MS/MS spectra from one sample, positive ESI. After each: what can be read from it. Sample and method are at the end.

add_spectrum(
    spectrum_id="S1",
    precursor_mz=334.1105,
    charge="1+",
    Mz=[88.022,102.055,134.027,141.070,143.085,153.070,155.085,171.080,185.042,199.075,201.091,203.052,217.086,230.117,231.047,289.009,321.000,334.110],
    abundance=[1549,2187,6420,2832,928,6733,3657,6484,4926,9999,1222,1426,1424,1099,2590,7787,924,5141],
    ion=["C3H6NS+","C4H8NO2+","C4H8NO2S+","C11H9+ loss of C6H11NO4S","C11H11+ loss of C6H9NO4S","C12H9+ loss of C5H11NO4S","C12H11+ loss of C5H9NO4S","C12H11O+ loss of C5H9NO3S","C12H9S+ loss of C5H11NO4","C13H11O2+ loss of C4H9NO2S","C13H13O2+ loss of C4H7NO2S","C12H11OS+ loss of C5H9NO3","C13H13O3+ loss of C4H7NOS","C14H16NO2+ loss of C3H4O2S","C13H11O2S+ loss of C4H9NO2","","","C17H20NO4S+ precursor"]
)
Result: C17H20NO4S+; most likely C17H19NO4S as [M+H]+. No structure assigned. Eluted at 3.0 min.
Possible structures for C17H19NO4S [M+H]+ (probability): CC1Oc2ccccc2C=C1C=CC(=O)NC1CCS(=O)(=O)C1 0.19; Cc1oc(-c2ccccc2)c(C(=O)NC2CCS(=O)(=O)C2)c1C 0.04; not listed 0.77

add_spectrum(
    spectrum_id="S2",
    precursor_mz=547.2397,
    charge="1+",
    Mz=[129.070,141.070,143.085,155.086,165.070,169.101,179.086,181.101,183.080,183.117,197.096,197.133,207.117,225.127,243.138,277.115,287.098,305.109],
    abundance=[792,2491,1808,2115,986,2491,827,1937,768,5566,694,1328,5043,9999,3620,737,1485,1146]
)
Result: Ranked ion formulas (unconfirmed): C25H39O13+ (97% of fragment height). The first would be C25H38O13 as [M+H]+. If C25H39O13+: fragments: 305.109 C9H21O11+, 287.098 C9H19O10+, 243.138 C16H19O2+, 225.127 C16H17O+, 207.117 C16H15+, 197.133 C15H17+, 197.096 C14H13O+, 183.117 C14H15+, 183.080 C13H11O+, 181.101 C14H13+, 179.086 C14H11+, 169.101 C13H13+, 165.070 C13H9+, 155.086 C12H11+, 143.085 C11H11+, 141.070 C11H9+, 129.070 C10H9+. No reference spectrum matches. Eluted at 3.0 min.

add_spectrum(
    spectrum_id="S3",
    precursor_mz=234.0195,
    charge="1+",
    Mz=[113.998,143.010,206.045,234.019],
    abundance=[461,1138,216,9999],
    ion=["C2H5NNaOS+ loss of C7H4O2","C7H4NaO2+ loss of C2H5NOS","","C9H9NNaO3S+ precursor"]
)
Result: Ion formula probably C9H9NNaO3S+. Eluted at 3.0 min.

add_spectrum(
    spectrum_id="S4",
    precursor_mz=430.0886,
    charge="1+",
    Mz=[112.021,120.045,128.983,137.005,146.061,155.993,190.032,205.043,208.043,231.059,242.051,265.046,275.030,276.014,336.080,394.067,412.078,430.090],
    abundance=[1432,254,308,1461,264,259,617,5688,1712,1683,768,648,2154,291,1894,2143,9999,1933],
    ion=["C5H6NS+","","","C7H5OS+","","","C10H8NOS+","C10H9N2OS+","C10H10NO2S+","C12H11N2OS+ loss of C8H9NO3S","","C12H13N2OS2+ loss of C8H7NO3","C13H11N2OS2+ loss of C7H9NO3","","C18H14N3O2S+ loss of C2H6O2S","C20H16N3O2S2+ loss of 2 H2O","C20H18N3O3S2+ loss of H2O","C20H20N3O4S2+ precursor"]
)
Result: C20H20N3O4S2+; most likely C20H19N3O4S2 as [M+H]+. No structure assigned. Eluted at 3.1 min.

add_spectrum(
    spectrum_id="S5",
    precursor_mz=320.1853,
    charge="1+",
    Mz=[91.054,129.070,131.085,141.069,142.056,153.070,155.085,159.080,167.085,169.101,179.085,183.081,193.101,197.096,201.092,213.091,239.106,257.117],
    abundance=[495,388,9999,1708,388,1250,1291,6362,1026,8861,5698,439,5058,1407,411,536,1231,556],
    ion=["C7H7+","","C10H11+ loss of C8H15NO4","C11H9+ loss of C7H17NO4","","C12H9+ loss of C6H17NO4","C12H11+ loss of C6H15NO4","C11H11O+ loss of C7H15NO3","C13H11+ loss of C5H15NO4","C13H13+ loss of C5H13NO4","","","C15H13+ loss of C3H13NO4","","","","C16H15O2+ loss of C2H11NO2","C16H17O3+ loss of C2H9NO"]
)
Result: C18H26NO4+; most likely C18H22O4 as [M+NH4]+. No structure assigned. Eluted at 3.2 min.

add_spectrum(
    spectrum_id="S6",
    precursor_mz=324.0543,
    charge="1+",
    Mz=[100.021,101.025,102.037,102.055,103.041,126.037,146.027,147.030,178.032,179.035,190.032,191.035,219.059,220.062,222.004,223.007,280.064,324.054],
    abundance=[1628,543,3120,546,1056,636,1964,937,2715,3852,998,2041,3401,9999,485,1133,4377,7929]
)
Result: Neutral losses: CO2 to 280.064. By mass alone: 102.055 C4H8NO2+. Formula: undetermined. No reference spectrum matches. Eluted at 3.3 min.

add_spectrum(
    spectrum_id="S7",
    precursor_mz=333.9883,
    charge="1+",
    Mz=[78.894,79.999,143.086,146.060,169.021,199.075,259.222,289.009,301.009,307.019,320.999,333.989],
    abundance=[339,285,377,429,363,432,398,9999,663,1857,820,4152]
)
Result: Ranked ion formulas (unconfirmed): C15H13BrNOS+ (50% of fragment height). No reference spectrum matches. Eluted at 3.3 min.

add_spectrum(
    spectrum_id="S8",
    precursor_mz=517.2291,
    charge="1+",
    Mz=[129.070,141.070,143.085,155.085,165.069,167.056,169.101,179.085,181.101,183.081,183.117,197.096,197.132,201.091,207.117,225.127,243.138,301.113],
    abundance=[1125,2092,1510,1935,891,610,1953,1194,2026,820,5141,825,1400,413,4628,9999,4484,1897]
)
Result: Ranked ion formulas (unconfirmed): C24H37O12+ (97% of fragment height). The first would be C24H36O12 as [M+H]+. If C24H37O12+: assigned ions: 301.113 C10H21O10+, 243.138 C16H19O2+, 225.127 C16H17O+, 207.117 C16H15+, 201.091 C13H13O2+, 197.132 C15H17+, 197.096 C14H13O+, 183.117 C14H15+, 183.081 C13H11O+, 181.101 C14H13+, 179.085 C14H11+, 169.101 C13H13+, 165.069 C13H9+, 155.085 C12H11+, 143.085 C11H11+, 141.070 C11H9+, 129.070 C10H9+. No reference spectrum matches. Eluted at 3.6 min.

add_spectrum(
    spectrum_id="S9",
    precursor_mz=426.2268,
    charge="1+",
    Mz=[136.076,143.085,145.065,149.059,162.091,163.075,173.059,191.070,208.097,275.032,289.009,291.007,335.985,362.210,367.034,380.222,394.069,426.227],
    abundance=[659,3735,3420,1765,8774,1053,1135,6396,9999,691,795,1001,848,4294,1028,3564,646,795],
    ion=["C8H10NO+","C11H11+","C10H9O+","C9H9O2+","C10H12NO+","C10H11O2+","C11H9O2+","C11H11O3+","C11H14NO3+","","","","","C24H28NO2+ loss of CH2O2 + H2O","","C24H30NO3+ loss of CH2O2","","C25H32NO5+ precursor"]
)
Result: Ion formula probably C25H32NO5+. Eluted at 3.7 min.

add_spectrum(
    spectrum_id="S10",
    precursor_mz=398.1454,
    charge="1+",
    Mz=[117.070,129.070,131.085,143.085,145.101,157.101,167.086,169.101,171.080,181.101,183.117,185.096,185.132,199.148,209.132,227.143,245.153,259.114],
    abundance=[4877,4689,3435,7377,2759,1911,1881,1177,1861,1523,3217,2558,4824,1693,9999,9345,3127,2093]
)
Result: Ranked ion formulas (unconfirmed): C18H24NO9+ (96% of fragment height); C19H28NO4S2+ (100% of fragment height). The first would be C18H20O9 as [M+NH4]+. If C18H24NO9+: assigned ions: 245.153 C16H21O2+, 227.143 C16H19O+, 209.132 C16H17+, 199.148 C15H19+, 185.132 C14H17+, 185.096 C13H13O+, 183.117 C14H15+, 181.101 C14H13+, 171.080 C12H11O+, 169.101 C13H13+, 167.086 C13H11+, 157.101 C12H13+, 145.101 C11H13+, 143.085 C11H11+, 131.085 C10H11+, 129.070 C10H9+, 117.070 C9H9+. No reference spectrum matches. Eluted at 3.7 min.

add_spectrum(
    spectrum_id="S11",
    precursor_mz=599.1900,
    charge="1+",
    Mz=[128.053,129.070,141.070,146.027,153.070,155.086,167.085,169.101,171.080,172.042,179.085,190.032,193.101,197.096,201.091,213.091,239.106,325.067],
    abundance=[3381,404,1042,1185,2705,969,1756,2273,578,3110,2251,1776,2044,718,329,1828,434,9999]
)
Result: By mass alone: 169.101 C13H13+, 155.086 C12H11+, 141.070 C11H9+. Formula: undetermined. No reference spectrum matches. Eluted at 3.7 min.

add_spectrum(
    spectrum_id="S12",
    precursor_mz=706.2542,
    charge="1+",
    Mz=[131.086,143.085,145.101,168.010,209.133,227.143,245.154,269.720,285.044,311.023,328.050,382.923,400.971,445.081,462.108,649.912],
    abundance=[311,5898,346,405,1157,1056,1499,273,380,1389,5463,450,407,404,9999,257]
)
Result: Ranked ion formulas (unconfirmed): C30H44NO18+ (87% of fragment height). The first would be C30H40O18 as [M+NH4]+. If C30H44NO18+: fragments: 462.108 C14H24NO16+, 445.081 C14H21O16+, 328.050 C9H14NO12+, 245.154 C16H21O2+, 227.143 C16H19O+, 209.133 C16H17+, 143.085 C11H11+. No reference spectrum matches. Eluted at 3.9 min.

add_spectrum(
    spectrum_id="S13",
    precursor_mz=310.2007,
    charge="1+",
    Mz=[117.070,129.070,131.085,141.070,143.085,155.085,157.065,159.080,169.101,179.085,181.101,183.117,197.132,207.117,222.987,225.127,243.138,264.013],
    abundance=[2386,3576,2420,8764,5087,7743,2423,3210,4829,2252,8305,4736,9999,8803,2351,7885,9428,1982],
    ion=["C9H9+ loss of C8H19NO4","C10H9+ loss of C7H19NO4","C10H11+ loss of C7H17NO4","C11H9+ loss of C6H19NO4","C11H11+ loss of C6H17NO4","C12H11+ loss of C5H17NO4","C11H9O+ loss of C6H19NO3","C11H11O+ loss of C6H17NO3","C13H13+ loss of C4H15NO4","C14H11+ loss of C3H17NO4","C14H13+ loss of C3H15NO4","C14H15+ loss of C3H13NO4","C15H17+ loss of C2H11NO4","C16H15+ loss of CH13NO4","","C16H17O+ loss of CH11NO3","C16H19O2+ loss of CH9NO2",""]
)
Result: C17H28NO4+; most likely C17H24O4 as [M+NH4]+. No structure assigned. Eluted at 3.9 min.

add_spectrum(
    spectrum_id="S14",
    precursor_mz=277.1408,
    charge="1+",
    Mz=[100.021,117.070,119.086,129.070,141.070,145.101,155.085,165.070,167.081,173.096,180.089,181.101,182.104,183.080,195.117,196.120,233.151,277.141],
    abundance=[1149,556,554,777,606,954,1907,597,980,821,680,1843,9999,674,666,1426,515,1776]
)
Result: Composition C14H22NaO4+; not identified further. Another ion of the same compound would help confirm this. Some main peaks are unassigned, so the spectrum may be mixed. Eluted at 3.9 min.

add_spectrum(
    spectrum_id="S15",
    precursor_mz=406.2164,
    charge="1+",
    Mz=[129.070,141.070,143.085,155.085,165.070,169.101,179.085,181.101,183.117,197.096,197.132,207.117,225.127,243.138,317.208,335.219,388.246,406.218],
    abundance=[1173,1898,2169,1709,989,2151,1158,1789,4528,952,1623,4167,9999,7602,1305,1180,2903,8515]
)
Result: By mass alone: 169.101 C13H13+, 155.085 C12H11+, 143.085 C11H11+, 141.070 C11H9+, 129.070 C10H9+. Ranked ion formulas (unconfirmed): C21H32N3O3S+ (94% of fragment height). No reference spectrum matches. Eluted at 4.0 min.

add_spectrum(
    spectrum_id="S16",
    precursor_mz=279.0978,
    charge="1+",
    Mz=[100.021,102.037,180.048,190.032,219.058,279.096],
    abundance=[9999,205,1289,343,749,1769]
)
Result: Composition C16H16NaO3+; not identified further. Another ion of the same compound would help confirm this. Some main peaks are unassigned, so the spectrum may be mixed. Eluted at 4.1 min.

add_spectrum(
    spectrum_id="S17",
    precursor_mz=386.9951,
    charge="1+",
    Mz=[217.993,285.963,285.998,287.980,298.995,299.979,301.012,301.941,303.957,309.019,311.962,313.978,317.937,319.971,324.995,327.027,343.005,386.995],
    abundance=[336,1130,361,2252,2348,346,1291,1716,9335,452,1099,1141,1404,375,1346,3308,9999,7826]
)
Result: Neutral losses: CO2 to 343.005, C2H5NO2 to 311.962. Ranked ion formulas (unconfirmed): C13H11N2O8S2+ (90% of fragment height). The first would be C13H10N2O8S2 as [M+H]+. If C13H11N2O8S2+: assigned ions: 343.005 C12H11N2O6S2+, 327.027 C12H11N2O7S+, 324.995 C12H9N2O5S2+, 313.978 C11H8NO6S2+, 311.962 C11H6NO6S2+, 309.019 C12H9N2O6S+, 303.957 C9H6NO7S2+, 301.012 C10H9N2O7S+, 298.995 C10H7N2O7S+, 287.980 C9H6NO8S+. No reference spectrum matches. Eluted at 4.2 min.

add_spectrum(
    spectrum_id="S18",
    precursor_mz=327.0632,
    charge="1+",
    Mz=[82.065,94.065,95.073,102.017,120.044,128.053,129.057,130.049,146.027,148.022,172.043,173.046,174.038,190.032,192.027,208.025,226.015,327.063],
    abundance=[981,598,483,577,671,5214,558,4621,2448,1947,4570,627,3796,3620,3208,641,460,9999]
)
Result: By mass alone: 94.065 C6H8N+, 82.065 C5H8N+. Formula: undetermined. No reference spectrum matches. Eluted at 4.2 min.

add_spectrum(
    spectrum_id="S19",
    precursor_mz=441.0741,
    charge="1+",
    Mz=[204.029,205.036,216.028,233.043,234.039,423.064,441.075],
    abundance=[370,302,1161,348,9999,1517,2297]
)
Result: Neutral losses: H2O to 423.064. Ranked ion formulas (unconfirmed): C15H18N2NaO12+ (100% of fragment height); C21H17N2O7S+ (100% of fragment height). The first would be C15H18N2O12 as [M+Na]+. If C15H18N2NaO12+: main product ions: 423.064 C15H16N2NaO11+, 234.039 C11H8NO5+, 216.028 C11H6NO4+. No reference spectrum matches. Eluted at 4.4 min.

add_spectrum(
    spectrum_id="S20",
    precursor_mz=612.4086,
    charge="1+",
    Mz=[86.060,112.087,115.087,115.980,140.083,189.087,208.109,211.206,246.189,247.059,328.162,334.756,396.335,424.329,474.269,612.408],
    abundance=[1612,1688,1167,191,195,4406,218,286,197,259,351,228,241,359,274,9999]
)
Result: By mass alone: 115.087 C5H11N2O+, 112.087 C5H10N3+, 86.060 C4H8NO+. Formula: undetermined. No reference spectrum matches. Eluted at 4.5 min.

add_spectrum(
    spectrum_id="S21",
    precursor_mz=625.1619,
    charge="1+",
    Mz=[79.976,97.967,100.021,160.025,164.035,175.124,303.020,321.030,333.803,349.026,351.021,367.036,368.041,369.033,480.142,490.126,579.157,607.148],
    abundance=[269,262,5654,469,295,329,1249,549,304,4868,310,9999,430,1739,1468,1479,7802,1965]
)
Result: Neutral losses: CH2O2 to 579.157. Ranked ion formulas (unconfirmed): C28H34ClN2O10S+ (92% of fragment height). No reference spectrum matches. Eluted at 4.6 min.

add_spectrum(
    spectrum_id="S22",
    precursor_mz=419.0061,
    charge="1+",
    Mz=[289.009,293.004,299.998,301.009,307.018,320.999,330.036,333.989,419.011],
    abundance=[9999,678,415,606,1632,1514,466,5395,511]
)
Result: Reads as iron adduct ion (FeC17H15O9+). Eluted at 4.6 min.

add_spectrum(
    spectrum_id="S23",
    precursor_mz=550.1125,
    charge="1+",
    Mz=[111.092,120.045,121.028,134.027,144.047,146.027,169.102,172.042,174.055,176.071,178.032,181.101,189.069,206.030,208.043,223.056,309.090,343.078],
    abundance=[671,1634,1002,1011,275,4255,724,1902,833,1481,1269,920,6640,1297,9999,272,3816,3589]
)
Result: By mass alone: 169.102 C13H13+, 111.092 C6H11N2+. Formula: undetermined. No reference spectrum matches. Eluted at 4.8 min.

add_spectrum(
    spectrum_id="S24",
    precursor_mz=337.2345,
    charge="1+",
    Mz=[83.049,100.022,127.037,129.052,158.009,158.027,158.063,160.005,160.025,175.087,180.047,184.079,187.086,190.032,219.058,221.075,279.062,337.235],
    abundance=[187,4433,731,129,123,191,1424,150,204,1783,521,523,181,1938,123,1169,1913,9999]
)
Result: Composition C18H34NaO4+; not identified further. Another ion of the same compound would help confirm this. Some main peaks are unassigned, so the spectrum may be mixed. Eluted at 4.8 min.

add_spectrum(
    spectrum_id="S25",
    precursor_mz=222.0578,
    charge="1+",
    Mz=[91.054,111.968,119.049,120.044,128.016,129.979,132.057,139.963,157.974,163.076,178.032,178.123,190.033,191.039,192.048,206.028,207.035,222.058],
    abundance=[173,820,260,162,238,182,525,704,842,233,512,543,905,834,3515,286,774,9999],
    ion=["C7H7+ loss of C4H5NO2S","","C8H7O+ loss of C3H5NOS","C7H6NO+ loss of C4H6OS","C5H6NOS+ loss of C6H6O","","C9H8O+•","","","C10H11O2+ loss of CHNS","C9H8NOS+ loss of C2H4O","","C10H8NOS+ loss of CH4O","","C10H10NOS+ loss of CH2O","C10H8NO2S+ loss of CH4","C10H9NO2S+•","C11H12NO2S+ precursor"]
)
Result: Ion formula probably C11H12NO2S+. Eluted at 4.9 min.

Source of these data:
Organism: Pseudomonas
Acquired on: Q Exactive
Fraction: 4
Title: Fractions Pseudomonas
Tags: Bioactivity guided fractionation
MassIVE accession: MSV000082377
